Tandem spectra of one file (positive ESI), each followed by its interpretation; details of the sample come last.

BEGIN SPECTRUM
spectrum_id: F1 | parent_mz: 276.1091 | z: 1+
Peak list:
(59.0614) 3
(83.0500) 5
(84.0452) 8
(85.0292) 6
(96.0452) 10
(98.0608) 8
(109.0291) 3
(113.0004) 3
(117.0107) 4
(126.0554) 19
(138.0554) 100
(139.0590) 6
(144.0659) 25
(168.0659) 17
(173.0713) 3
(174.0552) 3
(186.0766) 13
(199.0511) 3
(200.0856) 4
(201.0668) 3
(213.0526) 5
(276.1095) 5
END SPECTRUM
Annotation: Likely N-Acetylmuramic Acid, CC(=O)NC1C(O)OC(CO)C(O)C1OC(C)C(=O)O (C11H19NO8, [M+H-H2O]+). Class: Organooxygen compounds. Elutes at 100 s.
Chance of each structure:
  N-Acetylmuramic Acid, CC(=O)NC1C(O)OC(CO)C(O)C1OC(C)C(=O)O as [M+H-H2O]+, p=0.75
  CC(O)=NC1C2OCC(O2)C(O)C1OC(C)C(=O)O as [M+H]+, p=0.13
  none of these, p=0.12
Peak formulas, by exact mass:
  83.0500 C5H7O+
  84.0452 C4H6NO+
  85.0292 C4H5O2+
  96.0452 C5H6NO+
  98.0608 C5H8NO+
  126.0554 C6H8NO2+
  138.0554 C7H8NO2+
  144.0659 C6H10NO3+
  168.0659 C8H10NO3+
  186.0766 C8H12NO4+
  276.1095 C11H18NO7+ precursor

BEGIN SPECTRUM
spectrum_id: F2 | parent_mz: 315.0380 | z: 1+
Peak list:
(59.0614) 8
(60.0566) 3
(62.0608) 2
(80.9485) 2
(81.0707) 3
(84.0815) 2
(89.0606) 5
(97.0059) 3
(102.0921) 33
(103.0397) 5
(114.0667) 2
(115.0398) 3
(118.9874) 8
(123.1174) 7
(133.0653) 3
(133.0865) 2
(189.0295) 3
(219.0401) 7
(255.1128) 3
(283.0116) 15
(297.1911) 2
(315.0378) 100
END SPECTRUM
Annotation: Ion formula probably C7H18NaO8P2+. Elutes at 100 s.

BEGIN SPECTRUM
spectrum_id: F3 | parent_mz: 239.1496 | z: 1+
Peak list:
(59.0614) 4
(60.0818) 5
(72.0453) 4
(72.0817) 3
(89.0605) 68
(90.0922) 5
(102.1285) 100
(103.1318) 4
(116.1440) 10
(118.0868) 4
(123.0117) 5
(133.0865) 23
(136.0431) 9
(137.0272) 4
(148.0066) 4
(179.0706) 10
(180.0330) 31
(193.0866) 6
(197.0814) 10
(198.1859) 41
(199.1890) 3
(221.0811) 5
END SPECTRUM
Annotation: Ion formula C10H23O6+; adduct and structure open. Much of the strong signal is not assigned to this ion. Elutes at 100 s.

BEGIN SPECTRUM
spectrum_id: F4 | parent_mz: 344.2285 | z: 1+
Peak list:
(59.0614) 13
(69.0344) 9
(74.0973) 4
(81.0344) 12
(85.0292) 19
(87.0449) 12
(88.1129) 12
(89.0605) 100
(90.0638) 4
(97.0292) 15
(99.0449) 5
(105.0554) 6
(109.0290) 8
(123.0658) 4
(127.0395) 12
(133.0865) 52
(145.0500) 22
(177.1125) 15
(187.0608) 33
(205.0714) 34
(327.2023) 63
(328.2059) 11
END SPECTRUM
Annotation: [M+NH4]+ of C14H30O8; best candidate, uncertain: heptaethylene glycol, OCCOCCOCCOCCOCCOCCOCCO. Elutes at 101 s.
Chance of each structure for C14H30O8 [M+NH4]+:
  heptaethylene glycol, OCCOCCOCCOCCOCCOCCOCCO, p=0.56
  none of these, p=0.44
Peak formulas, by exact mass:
  69.0344 C4H5O+
  81.0344 C5H5O+
  85.0292 C4H5O2+
  87.0449 C4H7O2+
  89.0605 C4H9O2+
  97.0292 C5H5O2+
  99.0449 C5H7O2+
  105.0554 C4H9O3+
  109.0290 C6H5O2+
  123.0658 C4H11O4+
  127.0395 C6H7O3+
  133.0865 C6H13O3+
  145.0500 C6H9O4+
  177.1125 C8H17O4+
  187.0608 C8H11O5+
  327.2023 C14H31O8+

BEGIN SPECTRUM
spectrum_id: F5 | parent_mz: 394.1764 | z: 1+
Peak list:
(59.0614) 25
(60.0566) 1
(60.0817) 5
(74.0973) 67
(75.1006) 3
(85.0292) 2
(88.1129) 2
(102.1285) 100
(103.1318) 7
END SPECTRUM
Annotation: Ranked ion formulas (unconfirmed): C22H24N3O4+ (87% of fragment height). The first would be C22H23N3O4 as [M+H]+. If C22H24N3O4+: fragments: 102.1285 C6H16N+, 74.0973 C4H12N+, 60.0817 C3H10N+, 59.0614 C2H7N2+. Elutes at 102 s.

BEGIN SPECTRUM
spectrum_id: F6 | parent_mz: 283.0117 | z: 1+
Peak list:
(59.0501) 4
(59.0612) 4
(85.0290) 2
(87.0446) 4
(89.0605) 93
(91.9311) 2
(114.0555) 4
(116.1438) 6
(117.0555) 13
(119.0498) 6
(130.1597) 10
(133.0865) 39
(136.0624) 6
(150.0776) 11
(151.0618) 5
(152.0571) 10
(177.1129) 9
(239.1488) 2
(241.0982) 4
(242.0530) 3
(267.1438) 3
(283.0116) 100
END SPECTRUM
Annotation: Small ions: 117.0555 C5H9O3+, 89.0605 C4H9O2+. Commonly read as 89.0605 (polyethylene glycol unit), though other structures fit. Elutes at 102 s.

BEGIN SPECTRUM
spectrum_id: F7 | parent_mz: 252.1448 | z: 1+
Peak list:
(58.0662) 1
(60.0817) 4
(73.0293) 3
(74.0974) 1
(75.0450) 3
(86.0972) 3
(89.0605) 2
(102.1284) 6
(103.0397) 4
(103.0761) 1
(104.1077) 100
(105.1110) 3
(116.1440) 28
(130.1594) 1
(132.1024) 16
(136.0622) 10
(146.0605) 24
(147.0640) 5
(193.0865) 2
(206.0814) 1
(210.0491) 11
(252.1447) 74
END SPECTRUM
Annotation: Ion C10H22NO6+, likely [M]+ of C10H22NO6; structure open. A better scan would help confirm this. Elutes at 103 s.
Chance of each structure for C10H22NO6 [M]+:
  C[N+](C)(C)CCOC(=O)C(O)C(O)C(O)CO (in silico), p=0.14
  none of these, p=0.86
Peak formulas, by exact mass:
  102.1284 C6H16N+
  104.1077 C5H14NO+
  116.1440 C7H18N+
  132.1024 C6H14NO2+
  136.0622 C4H10NO4+
  252.1447 C10H22NO6+ precursor

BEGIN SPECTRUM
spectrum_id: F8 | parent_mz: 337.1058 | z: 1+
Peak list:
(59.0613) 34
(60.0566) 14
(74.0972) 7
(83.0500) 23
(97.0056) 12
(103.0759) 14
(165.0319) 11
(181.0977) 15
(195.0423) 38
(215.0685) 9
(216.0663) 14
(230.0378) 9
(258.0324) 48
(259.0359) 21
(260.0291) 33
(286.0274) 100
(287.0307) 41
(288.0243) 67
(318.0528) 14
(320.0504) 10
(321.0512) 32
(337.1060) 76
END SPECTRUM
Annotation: Ion formula probably C15H22KO6+. This ion alone may not settle the call. Elutes at 103 s.

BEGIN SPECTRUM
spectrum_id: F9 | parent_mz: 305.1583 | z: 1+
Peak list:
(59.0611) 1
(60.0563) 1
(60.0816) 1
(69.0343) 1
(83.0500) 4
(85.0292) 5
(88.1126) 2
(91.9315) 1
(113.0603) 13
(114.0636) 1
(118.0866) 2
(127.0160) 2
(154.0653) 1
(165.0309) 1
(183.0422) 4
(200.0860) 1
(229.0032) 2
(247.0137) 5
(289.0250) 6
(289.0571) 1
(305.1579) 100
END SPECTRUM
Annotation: Ion formula C12H26NaO7+; adduct and structure open. This ion alone may not settle the call. Elutes at 103 s.

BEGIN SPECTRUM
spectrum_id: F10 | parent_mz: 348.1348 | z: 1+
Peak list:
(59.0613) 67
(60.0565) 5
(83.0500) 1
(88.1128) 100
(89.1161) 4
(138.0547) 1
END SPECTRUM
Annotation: Small ions: 88.1128 C5H14N+, 59.0613 C2H7N2+. Ranked ion formulas (unconfirmed): C20H18N3O3+ (92% of fragment height). Elutes at 103 s.

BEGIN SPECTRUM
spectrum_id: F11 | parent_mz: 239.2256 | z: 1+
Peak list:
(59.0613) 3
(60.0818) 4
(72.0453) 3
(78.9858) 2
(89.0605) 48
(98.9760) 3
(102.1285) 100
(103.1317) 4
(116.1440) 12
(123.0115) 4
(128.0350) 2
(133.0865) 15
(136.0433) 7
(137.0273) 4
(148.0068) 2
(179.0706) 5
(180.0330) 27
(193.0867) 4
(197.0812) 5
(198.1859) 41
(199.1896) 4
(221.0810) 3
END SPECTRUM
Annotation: Small ions: 116.1440 C7H18N+, 102.1285 C6H16N+. Elutes at 103 s.

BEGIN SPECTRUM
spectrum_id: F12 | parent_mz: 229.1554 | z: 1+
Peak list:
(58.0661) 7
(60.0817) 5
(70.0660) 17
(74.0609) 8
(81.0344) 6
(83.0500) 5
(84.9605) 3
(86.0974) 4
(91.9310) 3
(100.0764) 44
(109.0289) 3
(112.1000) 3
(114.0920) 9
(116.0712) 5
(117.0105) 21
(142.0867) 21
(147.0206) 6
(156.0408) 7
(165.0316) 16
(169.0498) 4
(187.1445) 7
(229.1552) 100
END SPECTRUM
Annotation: Ion formula probably C11H21N2O3+. Elutes at 103 s.
Peak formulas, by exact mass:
  58.0661 C3H8N+
  60.0817 C3H10N+
  70.0660 C4H8N+
  74.0609 C3H8NO+
  81.0344 C5H5O+
  83.0500 C5H7O+
  86.0974 C5H12N+
  100.0764 C5H10NO+
  109.0289 C6H5O2+
  114.0920 C6H12NO+
  116.0712 C5H10NO2+
  142.0867 C7H12NO2+
  187.1445 C9H19N2O2+
  229.1552 C11H21N2O3+ precursor

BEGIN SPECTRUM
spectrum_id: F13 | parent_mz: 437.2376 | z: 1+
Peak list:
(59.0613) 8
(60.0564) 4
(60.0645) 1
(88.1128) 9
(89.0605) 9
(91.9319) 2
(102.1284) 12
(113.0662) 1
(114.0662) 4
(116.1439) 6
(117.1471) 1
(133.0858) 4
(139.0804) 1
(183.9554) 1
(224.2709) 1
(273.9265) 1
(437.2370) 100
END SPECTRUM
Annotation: Small ions: 116.1439 C7H18N+, 102.1284 C6H16N+, 89.0605 C4H9O2+, 88.1128 C5H14N+, 59.0613 C2H7N2+. Commonly read as 89.0605 (polyethylene glycol unit), though other structures fit. Elutes at 104 s.

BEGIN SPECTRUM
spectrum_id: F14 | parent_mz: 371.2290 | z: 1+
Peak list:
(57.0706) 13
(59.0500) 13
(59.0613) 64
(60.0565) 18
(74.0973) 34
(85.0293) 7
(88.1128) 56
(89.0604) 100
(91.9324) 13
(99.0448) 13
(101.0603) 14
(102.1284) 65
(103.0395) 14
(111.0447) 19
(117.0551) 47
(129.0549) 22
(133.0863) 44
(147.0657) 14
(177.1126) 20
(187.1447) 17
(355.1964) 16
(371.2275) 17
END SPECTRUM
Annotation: [M+H]+ of C16H34O9; best candidate, uncertain: Octaethylene glycol, OCCOCCOCCOCCOCCOCCOCCOCCO. Elutes at 105 s.
Chance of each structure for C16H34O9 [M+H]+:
  Octaethylene glycol, OCCOCCOCCOCCOCCOCCOCCOCCO, p=0.58
  none of these, p=0.42
Peak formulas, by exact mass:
  57.0706 C4H9+
  59.0500 C3H7O+
  85.0293 C4H5O2+
  89.0604 C4H9O2+
  99.0448 C5H7O2+
  101.0603 C5H9O2+
  103.0395 C4H7O3+
  111.0447 C6H7O2+
  117.0551 C5H9O3+
  129.0549 C6H9O3+
  133.0863 C6H13O3+
  147.0657 C6H11O4+
  177.1126 C8H17O4+
  355.1964 C15H31O9+
  371.2275 C16H35O9+ precursor

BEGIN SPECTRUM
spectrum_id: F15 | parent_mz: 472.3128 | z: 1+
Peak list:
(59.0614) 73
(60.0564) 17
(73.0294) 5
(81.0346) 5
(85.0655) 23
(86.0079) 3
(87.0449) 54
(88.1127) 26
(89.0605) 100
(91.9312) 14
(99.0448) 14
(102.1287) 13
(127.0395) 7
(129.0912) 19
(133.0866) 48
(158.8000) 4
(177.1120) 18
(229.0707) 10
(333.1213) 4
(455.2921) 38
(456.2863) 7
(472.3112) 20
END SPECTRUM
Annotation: Ion formula probably C21H46NO10+. Elutes at 105 s.
Peak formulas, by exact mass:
  73.0294 C3H5O2+
  81.0346 C5H5O+
  85.0655 C5H9O+
  87.0449 C4H7O2+
  89.0605 C4H9O2+
  99.0448 C5H7O2+
  127.0395 C6H7O3+
  129.0912 C7H13O2+
  133.0866 C6H13O3+
  177.1120 C8H17O4+
  229.0707 C10H13O6+
  455.2921 C21H43O10+
  456.2863 C20H42NO10+
  472.3112 C21H46NO10+ precursor

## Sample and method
Organism or sample type: Homo sapiens
MS platform: Q-Exactive
Preparation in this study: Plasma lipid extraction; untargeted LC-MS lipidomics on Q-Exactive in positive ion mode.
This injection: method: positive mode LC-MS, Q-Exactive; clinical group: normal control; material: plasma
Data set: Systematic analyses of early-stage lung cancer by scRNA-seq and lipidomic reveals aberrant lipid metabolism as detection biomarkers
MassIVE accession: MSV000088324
